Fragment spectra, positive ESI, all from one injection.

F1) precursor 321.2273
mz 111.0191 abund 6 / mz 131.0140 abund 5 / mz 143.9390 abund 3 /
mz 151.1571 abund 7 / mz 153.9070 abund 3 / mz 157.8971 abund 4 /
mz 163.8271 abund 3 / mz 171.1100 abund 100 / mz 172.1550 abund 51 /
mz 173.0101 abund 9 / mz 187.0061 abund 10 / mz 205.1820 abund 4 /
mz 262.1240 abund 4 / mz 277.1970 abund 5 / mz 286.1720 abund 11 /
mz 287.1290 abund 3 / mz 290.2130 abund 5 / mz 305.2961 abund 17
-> Low-mass fragments fit 172.1550 C7H18N5+, 111.0191 C4H3N2O2+. No confident formula. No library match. Elutes at 1.8 min.

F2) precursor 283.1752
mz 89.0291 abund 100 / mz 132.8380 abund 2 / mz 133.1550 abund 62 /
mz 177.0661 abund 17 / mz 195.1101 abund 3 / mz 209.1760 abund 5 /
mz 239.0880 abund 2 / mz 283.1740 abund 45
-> Composition C12H27O7+; not identified further. This scan alone may not settle the call. Some main peaks are unassigned, so the spectrum may be mixed. Elutes at 1.5 min.

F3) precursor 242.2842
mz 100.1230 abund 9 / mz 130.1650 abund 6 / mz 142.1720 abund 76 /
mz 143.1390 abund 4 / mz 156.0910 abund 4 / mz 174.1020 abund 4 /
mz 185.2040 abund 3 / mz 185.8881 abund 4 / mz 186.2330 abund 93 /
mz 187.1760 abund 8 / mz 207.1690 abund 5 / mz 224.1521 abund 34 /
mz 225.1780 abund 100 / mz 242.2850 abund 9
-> Best ion formula, uncertain: C16H36N+. Elutes at 1.5 min.

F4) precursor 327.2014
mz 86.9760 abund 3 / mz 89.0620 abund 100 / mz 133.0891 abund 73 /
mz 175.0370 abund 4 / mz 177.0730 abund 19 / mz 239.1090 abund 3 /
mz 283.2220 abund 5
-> Composition C14H31O8+; not identified further. Some main peaks are unassigned, so the spectrum may be mixed. Elutes at 1.4 min.

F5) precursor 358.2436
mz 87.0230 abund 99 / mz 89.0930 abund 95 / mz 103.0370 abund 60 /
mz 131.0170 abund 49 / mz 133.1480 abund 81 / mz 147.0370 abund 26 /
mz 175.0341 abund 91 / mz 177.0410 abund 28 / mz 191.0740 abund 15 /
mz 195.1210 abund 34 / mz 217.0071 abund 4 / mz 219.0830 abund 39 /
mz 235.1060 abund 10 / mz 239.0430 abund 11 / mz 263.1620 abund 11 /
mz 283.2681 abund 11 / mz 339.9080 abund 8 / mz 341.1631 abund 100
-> Composition C15H36NO8+; not identified further. This scan alone may not settle the call. Some main peaks are unassigned, so the spectrum may be mixed. Elutes at 1.5 min.

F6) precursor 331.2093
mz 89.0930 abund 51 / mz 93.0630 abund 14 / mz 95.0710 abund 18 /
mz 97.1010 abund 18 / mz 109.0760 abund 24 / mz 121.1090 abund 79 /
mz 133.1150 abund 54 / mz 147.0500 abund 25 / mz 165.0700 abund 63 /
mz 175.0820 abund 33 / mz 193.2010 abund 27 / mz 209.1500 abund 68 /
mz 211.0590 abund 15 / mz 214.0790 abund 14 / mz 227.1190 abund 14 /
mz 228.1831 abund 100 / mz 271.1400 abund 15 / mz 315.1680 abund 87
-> Low-mass fragments fit 109.0760 C6H9N2+, 97.1010 C7H13+. No confident formula. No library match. Elutes at 1.5 min.

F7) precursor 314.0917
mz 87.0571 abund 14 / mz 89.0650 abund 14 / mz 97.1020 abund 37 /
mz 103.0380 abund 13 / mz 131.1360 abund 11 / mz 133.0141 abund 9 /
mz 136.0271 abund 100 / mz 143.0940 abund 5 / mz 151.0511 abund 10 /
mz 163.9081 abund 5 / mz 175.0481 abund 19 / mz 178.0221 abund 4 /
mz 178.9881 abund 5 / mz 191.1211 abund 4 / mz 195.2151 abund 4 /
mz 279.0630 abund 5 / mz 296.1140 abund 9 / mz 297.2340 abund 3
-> [M+H]+ of C11H15N5O4S; best candidate, uncertain: 5'-Deoxy-5'-(methylsulfinyl)adenosine, C[S+]([O-])CC1OC(n2cnc3c(N)ncnc32)C(O)C1O. Class: 5'-deoxyribonucleosides. This scan alone may not settle the call. Confidence 0.67. Elutes at 1.4 min.
Ranked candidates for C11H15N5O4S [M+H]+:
5'-Deoxy-5'-(methylsulfinyl)adenosine, C[S+]([O-])CC1OC(n2cnc3c(N)ncnc32)C(O)C1O, p=67%
not listed, p=33%
Peaks:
103.0380 = C4H7O3+
136.0271 = C6H4N2O2+•
175.0481 = C7H5N5O+•

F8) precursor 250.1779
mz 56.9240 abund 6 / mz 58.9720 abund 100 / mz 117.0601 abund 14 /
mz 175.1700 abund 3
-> Best ion formula, uncertain: C13H25NNaO2+. Another ion of the same compound would help confirm this. Some main peaks are unassigned, so the spectrum may be mixed. Elutes at 1.6 min.

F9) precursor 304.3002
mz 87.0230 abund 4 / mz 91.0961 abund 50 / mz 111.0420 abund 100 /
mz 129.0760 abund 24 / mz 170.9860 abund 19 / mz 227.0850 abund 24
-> Best ion formula, uncertain: C21H38N+. This scan alone may not settle the call. Elutes at 1.8 min.

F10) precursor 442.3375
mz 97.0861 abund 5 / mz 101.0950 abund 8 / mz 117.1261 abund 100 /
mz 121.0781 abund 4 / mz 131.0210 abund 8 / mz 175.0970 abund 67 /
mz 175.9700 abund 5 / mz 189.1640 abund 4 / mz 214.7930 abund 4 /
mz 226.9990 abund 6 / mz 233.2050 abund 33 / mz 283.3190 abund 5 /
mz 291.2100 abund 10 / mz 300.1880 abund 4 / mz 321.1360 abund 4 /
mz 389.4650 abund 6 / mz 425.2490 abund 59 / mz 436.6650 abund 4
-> Composition C21H48NO8+; not identified further. This scan alone may not settle the call. Elutes at 1.6 min.

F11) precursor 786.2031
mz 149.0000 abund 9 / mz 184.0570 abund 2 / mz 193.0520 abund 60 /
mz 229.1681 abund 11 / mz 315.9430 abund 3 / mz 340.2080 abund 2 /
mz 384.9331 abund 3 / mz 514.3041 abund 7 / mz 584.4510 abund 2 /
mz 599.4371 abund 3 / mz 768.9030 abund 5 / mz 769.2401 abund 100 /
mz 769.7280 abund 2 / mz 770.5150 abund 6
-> Best ion formula, uncertain: C40H36NO16+. Some main peaks are unassigned, so the spectrum may be mixed. Elutes at 1.8 min.

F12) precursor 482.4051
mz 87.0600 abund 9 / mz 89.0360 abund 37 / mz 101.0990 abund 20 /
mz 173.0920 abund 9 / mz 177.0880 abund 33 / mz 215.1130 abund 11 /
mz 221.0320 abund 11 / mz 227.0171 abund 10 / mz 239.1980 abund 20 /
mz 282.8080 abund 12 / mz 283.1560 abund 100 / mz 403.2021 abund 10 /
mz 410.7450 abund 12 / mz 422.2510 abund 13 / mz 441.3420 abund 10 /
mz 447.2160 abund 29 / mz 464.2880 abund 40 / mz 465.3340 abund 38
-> Low-mass fragments fit 173.0920 C7H13N2O3+. No confident formula. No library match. Elutes at 1.5 min.

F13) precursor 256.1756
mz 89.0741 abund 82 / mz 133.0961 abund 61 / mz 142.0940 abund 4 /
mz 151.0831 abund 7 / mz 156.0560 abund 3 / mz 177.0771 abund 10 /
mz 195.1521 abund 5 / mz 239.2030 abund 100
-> Composition C10H26NO6+; not identified further. This scan alone may not settle the call. Some main peaks are unassigned, so the spectrum may be mixed. Elutes at 1.5 min.

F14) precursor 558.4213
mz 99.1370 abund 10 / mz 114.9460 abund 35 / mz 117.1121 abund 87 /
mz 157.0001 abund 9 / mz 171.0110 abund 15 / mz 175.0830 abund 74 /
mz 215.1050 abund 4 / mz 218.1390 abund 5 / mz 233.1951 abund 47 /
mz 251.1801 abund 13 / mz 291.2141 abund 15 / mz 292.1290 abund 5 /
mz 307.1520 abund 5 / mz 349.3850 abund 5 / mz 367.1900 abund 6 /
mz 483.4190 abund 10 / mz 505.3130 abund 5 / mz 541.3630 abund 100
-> Composition C27H60NO10+; not identified further. This scan alone may not settle the call. Elutes at 1.7 min.

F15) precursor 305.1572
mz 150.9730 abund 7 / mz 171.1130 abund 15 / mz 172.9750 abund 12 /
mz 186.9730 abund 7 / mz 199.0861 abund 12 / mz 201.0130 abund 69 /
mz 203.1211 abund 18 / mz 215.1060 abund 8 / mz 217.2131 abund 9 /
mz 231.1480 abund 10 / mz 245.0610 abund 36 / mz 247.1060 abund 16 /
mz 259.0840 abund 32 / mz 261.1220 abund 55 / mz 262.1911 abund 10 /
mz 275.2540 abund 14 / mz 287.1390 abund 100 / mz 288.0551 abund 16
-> Composition C12H26NaO7+; not identified further. Another ion of the same compound would help confirm this. Some main peaks are unassigned, so the spectrum may be mixed. Elutes at 1.4 min.

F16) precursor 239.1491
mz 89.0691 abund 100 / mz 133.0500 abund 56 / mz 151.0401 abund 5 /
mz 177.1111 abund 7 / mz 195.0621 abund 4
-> Composition C10H23O6+; not identified further. This scan alone may not settle the call. Some main peaks are unassigned, so the spectrum may be mixed. Elutes at 1.5 min.

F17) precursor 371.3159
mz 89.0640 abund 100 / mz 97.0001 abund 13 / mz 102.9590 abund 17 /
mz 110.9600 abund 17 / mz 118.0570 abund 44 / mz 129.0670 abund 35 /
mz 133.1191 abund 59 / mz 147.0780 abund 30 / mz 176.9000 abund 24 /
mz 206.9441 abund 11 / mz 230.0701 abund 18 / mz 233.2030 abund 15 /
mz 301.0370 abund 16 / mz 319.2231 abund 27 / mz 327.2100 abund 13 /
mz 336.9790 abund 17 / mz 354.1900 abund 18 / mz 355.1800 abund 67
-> Composition C22H43O4+; not identified further. This scan alone may not settle the call. Some main peaks are unassigned, so the spectrum may be mixed. Elutes at 1.5 min.

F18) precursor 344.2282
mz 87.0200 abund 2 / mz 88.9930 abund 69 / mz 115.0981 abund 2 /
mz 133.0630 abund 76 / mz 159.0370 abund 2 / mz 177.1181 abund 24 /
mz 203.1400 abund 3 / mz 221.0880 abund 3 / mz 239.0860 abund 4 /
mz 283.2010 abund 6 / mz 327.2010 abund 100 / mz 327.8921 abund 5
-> Composition C14H34NO8+; not identified further. This scan alone may not settle the call. Some main peaks are unassigned, so the spectrum may be mixed. Elutes at 1.5 min.

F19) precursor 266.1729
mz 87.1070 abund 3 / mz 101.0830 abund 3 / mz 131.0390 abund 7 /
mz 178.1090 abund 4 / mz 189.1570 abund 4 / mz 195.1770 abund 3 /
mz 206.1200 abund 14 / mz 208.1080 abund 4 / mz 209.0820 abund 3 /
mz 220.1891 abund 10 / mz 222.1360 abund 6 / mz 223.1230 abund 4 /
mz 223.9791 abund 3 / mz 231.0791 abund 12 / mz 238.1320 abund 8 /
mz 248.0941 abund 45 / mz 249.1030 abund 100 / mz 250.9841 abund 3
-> Composition C13H25NNaO3+; not identified further. Another ion of the same compound would help confirm this. Some main peaks are unassigned, so the spectrum may be mixed. Elutes at 1.5 min.

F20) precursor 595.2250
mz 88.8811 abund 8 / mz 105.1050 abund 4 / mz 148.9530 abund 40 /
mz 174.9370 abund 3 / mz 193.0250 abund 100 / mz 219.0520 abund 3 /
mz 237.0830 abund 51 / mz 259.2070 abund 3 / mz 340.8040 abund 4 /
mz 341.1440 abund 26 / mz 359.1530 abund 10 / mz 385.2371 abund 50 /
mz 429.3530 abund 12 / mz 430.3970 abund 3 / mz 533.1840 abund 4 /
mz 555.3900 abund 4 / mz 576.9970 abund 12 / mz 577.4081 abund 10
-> Ranked ion formulas (unconfirmed): C32H33F2N2O7+ 0.99. The first would be C32H32F2N2O7 as [M+H]+. Assuming C32H33F2N2O7+: peaks explained: 341.1440 C23H18FN2+, 237.0830 C12H11F2N2O+. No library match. Elutes at 1.4 min.

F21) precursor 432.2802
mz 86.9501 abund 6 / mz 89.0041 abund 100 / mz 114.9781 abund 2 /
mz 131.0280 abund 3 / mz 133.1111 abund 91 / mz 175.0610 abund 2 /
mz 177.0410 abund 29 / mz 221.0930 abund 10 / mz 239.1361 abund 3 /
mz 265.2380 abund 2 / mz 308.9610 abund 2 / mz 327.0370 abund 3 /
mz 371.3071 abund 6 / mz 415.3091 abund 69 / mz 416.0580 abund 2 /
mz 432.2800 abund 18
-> Composition C18H42NO10+; not identified further. This scan alone may not settle the call. Some main peaks are unassigned, so the spectrum may be mixed. Elutes at 1.4 min.

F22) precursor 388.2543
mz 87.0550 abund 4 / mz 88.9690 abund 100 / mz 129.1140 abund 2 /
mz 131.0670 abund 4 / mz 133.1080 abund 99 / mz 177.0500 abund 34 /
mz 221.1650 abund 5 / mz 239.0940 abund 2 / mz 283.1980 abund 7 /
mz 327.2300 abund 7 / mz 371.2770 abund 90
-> Composition C16H38NO9+; not identified further. This scan alone may not settle the call. Some main peaks are unassigned, so the spectrum may be mixed. Elutes at 1.4 min.

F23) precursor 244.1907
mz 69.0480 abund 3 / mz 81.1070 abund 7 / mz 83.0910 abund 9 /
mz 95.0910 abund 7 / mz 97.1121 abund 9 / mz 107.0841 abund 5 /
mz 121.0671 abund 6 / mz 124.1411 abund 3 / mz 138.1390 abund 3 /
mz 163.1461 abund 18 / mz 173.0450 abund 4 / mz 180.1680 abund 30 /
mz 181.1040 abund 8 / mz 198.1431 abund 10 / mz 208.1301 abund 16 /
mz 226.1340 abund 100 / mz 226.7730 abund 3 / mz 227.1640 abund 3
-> Best ion formula, uncertain: C13H26NO3+. Some main peaks are unassigned, so the spectrum may be mixed. Elutes at 1.7 min.

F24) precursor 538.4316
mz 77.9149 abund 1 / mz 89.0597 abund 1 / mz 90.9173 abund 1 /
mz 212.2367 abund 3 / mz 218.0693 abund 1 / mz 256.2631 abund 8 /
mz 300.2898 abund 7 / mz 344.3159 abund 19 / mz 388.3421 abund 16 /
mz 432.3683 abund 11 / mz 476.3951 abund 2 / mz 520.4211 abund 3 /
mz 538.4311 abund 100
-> Likely CCCCCCCCCCCCN(CCOCCOCCOCCO)CCOCCOCCOCCO or a close isomer (C28H59NO8, [M+H]+). Confidence 0.72. Elutes at 1.5 min.
Ranked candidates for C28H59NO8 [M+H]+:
CCCCCCCCCCCCN(CCOCCOCCOCCO)CCOCCOCCOCCO, p=72%
not listed, p=28%
Peaks:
212.2367 = C14H30N+
256.2631 = C16H34NO+
300.2898 = C18H38NO2+
344.3159 = C20H42NO3+ (C8H18O5 lost)
388.3421 = C22H46NO4+ (C6H14O4 lost)
432.3683 = C24H50NO5+ (C4H10O3 lost)
476.3951 = C26H54NO6+ (C2H6O2 lost)
520.4211 = C28H58NO7+ (H2O lost)
538.4311 = C28H60NO8+ (precursor)

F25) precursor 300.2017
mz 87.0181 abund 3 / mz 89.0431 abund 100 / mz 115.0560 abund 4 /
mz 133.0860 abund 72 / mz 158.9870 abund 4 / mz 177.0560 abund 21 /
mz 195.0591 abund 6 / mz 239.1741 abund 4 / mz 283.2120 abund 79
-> Composition C12H30NO7+; not identified further. This scan alone may not settle the call. Elutes at 1.5 min.

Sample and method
Organism: Komagataella phaffii
MS platform: Orbitrap ID-X
Material: yeast cells
Method: reverse phase, positive mode, MSn (MS3) on Orbitrap ID-X
Dataset: Komagataella phaffii lipids RP IDX
